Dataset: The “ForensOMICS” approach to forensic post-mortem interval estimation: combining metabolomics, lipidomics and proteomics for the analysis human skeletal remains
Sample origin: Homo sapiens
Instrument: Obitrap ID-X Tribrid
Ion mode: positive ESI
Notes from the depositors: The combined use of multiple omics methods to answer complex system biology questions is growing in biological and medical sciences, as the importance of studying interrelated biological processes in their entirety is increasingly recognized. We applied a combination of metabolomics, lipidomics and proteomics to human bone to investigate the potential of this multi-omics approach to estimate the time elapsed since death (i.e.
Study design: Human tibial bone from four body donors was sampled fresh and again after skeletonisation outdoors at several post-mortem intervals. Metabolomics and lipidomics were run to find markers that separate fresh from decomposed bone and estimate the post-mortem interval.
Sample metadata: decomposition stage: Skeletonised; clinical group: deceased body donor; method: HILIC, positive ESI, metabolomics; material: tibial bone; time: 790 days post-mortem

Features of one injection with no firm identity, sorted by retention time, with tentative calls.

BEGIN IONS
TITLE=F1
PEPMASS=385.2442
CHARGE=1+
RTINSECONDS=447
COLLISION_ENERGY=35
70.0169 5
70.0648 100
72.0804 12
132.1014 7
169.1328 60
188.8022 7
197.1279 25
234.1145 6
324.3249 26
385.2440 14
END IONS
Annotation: Tentative composition C18H33N4O5+. Estimated probability 0.66.
Peaks: 70.0648 = C4H8N+; 72.0804 = C4H10N+; 132.1014 = C6H14NO2+; 169.1328 = C9H17N2O+; 197.1279 = C10H17N2O2+; 385.2440 = C18H33N4O5+ (precursor)

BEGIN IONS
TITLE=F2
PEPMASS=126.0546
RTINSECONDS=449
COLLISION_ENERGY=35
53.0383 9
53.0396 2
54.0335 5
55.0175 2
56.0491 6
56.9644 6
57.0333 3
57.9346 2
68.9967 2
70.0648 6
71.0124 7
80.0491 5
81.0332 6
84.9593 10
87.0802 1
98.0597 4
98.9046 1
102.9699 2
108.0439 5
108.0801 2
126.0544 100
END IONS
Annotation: Likely formula C6H7NO2 ([M+H]+, ion C6H8NO2+). Estimated probability 0.78.
Peaks: 53.0383 = C4H5+; 54.0335 = C3H4N+; 55.0175 = C3H3O+; 56.0491 = C3H6N+; 57.0333 = C3H5O+; 68.9967 = C3HO2+; 70.0648 = C4H8N+; 71.0124 = C3H3O2+; 80.0491 = C5H6N+; 81.0332 = C5H5O+; 98.0597 = C5H8NO+; 108.0439 = C6H6NO+; 126.0544 = C6H8NO2+ (precursor)
Ranked candidates for C6H7NO2 [M+H]+: 7-methyl-4H-1,4-oxazepin-5-one, CC1=CC(=O)NC=CO1: 0.09; 2-methyl-4H-1,4-oxazepin-5-one, CC1=CNC(=O)C=CO1: 0.06; Cc1occc(=O)c1N (in silico): 0.04; 2-methyl-1,4-oxazepin-6-ol, CC1=CN=CC(O)=CO1: 0.03; Cc1c(N)occc1=O (in silico): 0.03; other: 0.75

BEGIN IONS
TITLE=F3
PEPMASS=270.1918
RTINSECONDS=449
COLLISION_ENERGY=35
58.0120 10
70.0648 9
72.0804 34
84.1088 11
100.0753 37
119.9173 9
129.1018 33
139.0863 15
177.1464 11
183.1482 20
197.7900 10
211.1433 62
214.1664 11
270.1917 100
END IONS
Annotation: Likely formula C12H23N5O2 ([M+H]+, ion C12H24N5O2+). Class: Carboxylic acids and derivatives. Estimated probability 0.83.
Peaks: 70.0648 = C4H8N+; 72.0804 = C4H10N+; 100.0753 = C5H10NO+; 129.1018 = C6H13N2O+; 139.0863 = C7H11N2O+; 183.1482 = C10H19N2O+; 211.1433 = C11H19N2O2+; 270.1917 = C12H24N5O2+ (precursor)

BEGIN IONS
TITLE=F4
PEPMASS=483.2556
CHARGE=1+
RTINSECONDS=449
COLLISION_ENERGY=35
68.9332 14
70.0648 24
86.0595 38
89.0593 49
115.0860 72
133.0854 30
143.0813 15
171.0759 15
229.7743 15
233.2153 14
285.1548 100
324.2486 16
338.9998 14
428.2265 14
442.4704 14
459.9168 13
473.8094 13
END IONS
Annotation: No formula scored well. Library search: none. The spectrum may be mixed.

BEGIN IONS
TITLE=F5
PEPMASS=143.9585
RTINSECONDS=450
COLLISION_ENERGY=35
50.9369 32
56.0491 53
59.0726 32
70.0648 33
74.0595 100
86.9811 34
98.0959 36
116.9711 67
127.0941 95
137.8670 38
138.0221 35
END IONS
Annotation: Likely inorganic or metal-containing ion. A better scan would help confirm this. Estimated probability 0.78.

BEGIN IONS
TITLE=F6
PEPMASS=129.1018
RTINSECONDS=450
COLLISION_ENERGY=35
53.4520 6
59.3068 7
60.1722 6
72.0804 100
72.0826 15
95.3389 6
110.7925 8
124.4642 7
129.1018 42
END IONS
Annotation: Likely formula C6H12N2O ([M+H]+, ion C6H13N2O+). Estimated probability 0.79.
Peaks: 72.0804 = C4H10N+; 129.1018 = C6H13N2O+ (precursor)

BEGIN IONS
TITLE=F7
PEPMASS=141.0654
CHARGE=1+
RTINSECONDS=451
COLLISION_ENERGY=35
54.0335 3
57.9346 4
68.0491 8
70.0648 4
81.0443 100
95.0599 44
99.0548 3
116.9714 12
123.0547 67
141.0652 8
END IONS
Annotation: [M+H]+ of C6H8N2O2; best candidate, uncertain: imidazole propionate, O=C(O)CCc1c[nH]cn1. Class: Azoles. Estimated probability 0.69.
Peaks: 68.0491 = C4H6N+; 70.0648 = C4H8N+; 81.0443 = C4H5N2+; 95.0599 = C5H7N2+; 123.0547 = C6H7N2O+; 141.0652 = C6H9N2O2+ (precursor)
Ranked candidates for C6H8N2O2 [M+H]+: imidazole propionate, O=C(O)CCc1c[nH]cn1: 0.69; other: 0.31

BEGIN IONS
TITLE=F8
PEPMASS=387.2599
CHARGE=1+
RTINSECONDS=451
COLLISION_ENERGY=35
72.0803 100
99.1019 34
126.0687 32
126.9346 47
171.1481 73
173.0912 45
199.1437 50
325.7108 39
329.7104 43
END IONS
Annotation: Likely formula C18H34N4O5 ([M+H]+, ion C18H35N4O5+). Class: Polypeptides. A better scan would help confirm this. Estimated probability 0.92.
Peaks: 72.0803 = C4H10N+; 171.1481 = C9H19N2O+; 173.0912 = C7H13N2O3+; 199.1437 = C10H19N2O2+
Ranked candidates for C18H34N4O5 [M+H]+: CC(NC(=O)C(NC(=O)C(NC(=O)C(N)C(C)C)C(C)C)C(C)C)C(=O)O (in silico): 0.12; other: 0.88

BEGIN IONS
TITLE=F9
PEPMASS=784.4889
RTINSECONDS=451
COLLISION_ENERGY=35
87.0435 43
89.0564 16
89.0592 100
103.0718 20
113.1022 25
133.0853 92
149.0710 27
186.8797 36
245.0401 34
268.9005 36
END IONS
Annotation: No formula scored well. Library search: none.

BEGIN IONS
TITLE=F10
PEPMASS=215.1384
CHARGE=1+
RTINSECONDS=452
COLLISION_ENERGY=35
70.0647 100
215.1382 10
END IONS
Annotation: Likely formula C10H18N2O3 ([M+H]+, ion C10H19N2O3+). Class: Carboxylic acids and derivatives. Estimated probability 0.80.
Peaks: 70.0647 = C4H8N+; 215.1382 = C10H19N2O3+ (precursor)
Ranked candidates for C10H18N2O3 [M+H]+: H-Pro-Val-OH, CC(C)C(NC(=O)C1CCCN1)C(=O)O: 0.15; other: 0.85

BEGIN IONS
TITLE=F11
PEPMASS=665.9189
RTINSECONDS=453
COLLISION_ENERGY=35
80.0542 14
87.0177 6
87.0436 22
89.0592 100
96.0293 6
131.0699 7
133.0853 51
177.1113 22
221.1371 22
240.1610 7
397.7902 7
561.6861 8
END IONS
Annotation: No formula scored well. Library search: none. The spectrum may be mixed.

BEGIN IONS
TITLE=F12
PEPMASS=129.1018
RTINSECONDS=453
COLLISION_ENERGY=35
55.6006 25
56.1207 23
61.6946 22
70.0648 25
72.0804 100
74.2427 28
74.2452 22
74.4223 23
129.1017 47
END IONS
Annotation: Likely formula C6H12N2O ([M+H]+, ion C6H13N2O+).

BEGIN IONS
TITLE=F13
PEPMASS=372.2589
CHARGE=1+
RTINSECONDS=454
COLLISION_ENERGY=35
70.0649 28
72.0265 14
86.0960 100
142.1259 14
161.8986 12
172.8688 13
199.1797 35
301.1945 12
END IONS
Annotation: No formula scored well. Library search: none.

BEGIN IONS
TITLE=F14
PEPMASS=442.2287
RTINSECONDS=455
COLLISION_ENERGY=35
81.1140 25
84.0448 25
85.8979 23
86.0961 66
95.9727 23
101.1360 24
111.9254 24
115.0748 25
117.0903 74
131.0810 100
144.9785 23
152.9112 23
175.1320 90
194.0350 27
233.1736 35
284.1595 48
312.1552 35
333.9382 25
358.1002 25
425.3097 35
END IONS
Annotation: No formula scored well. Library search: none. The spectrum may be mixed.

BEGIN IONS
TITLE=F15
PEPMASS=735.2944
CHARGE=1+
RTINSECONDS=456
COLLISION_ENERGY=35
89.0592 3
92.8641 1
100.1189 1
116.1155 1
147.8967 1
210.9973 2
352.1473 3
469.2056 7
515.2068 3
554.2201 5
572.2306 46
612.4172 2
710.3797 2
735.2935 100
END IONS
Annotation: Tentative composition C34H44N6NaO11+. Estimated probability 0.66.
Peaks: 89.0592 = C4H9O2+; 554.2201 = C25H33N5NaO8+; 572.2306 = C25H35N5NaO9+; 735.2935 = C34H44N6NaO11+ (precursor)

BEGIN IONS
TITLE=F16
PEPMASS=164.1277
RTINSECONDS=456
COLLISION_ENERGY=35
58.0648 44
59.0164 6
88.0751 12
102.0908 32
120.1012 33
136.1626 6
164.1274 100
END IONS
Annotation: Likely tris(2-hydroxyethyl)-methylazanium, C[N+](CCO)(CCO)CCO (C7H18NO3, [M]+). Class: Organonitrogen compounds. Estimated probability 0.75.
Peaks: 58.0648 = C3H8N+; 88.0751 = C4H10NO+; 102.0908 = C5H12NO+; 120.1012 = C5H14NO2+; 164.1274 = C7H18NO3+ (precursor)
Ranked candidates for C7H18NO3 [M]+: tris(2-hydroxyethyl)-methylazanium, C[N+](CCO)(CCO)CCO: 0.75; other: 0.25

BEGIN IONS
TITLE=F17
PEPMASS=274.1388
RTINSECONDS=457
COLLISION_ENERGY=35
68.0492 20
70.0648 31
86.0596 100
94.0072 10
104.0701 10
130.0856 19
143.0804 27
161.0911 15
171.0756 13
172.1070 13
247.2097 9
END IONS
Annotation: Likely formula C11H19N3O5 ([M+H]+, ion C11H20N3O5+). Class: Carboxylic acids and derivatives. Estimated probability 0.88. The spectrum may be mixed.
Peaks: 68.0492 = C4H6N+; 70.0648 = C4H8N+; 86.0596 = C4H8NO+; 104.0701 = C4H10NO2+; 130.0856 = C6H12NO2+; 143.0804 = C6H11N2O2+; 161.0911 = C6H13N2O3+; 171.0756 = C7H11N2O3+; 172.1070 = C7H14N3O2+

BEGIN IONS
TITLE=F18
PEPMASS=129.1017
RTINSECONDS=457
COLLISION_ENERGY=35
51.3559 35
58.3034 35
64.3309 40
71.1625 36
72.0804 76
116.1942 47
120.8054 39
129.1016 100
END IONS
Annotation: The ion is C6H13N2O+. A better scan would help confirm this. Some main peaks are unassigned, so the spectrum may be mixed.

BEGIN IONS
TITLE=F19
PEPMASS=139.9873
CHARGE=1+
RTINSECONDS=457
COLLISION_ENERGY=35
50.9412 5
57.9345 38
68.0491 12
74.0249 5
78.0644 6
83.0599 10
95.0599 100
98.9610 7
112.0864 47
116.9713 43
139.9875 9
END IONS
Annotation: Likely inorganic or metal-containing ion. A better scan would help confirm this. Estimated probability 0.78.

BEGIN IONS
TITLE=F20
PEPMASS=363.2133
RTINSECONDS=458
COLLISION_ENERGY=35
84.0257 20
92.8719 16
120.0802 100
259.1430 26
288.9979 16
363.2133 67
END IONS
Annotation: Likely formula C17H26N6O3 ([M+H]+, ion C17H27N6O3+). A better scan would help confirm this. Estimated probability 0.89.
Peaks: 120.0802 = C8H10N+; 259.1430 = C15H19N2O2+; 363.2133 = C17H27N6O3+ (precursor)
Ranked candidates for C17H26N6O3 [M+H]+: NC(=O)C(Cc1ccccc1)NC(=O)CNC(=O)CCCCN=C(N)N (in silico): 0.16; other: 0.84

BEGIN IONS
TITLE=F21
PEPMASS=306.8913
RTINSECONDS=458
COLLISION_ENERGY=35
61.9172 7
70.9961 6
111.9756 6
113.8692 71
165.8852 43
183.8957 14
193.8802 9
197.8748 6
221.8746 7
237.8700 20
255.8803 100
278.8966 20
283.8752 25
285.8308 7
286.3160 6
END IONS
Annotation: Likely inorganic or metal-containing ion. Estimated probability 0.80.

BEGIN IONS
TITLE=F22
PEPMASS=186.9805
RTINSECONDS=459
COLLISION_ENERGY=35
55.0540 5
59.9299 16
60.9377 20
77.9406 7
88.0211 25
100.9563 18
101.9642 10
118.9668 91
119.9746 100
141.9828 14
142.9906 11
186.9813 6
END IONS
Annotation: Likely inorganic or metal-containing ion. Estimated probability 0.80.
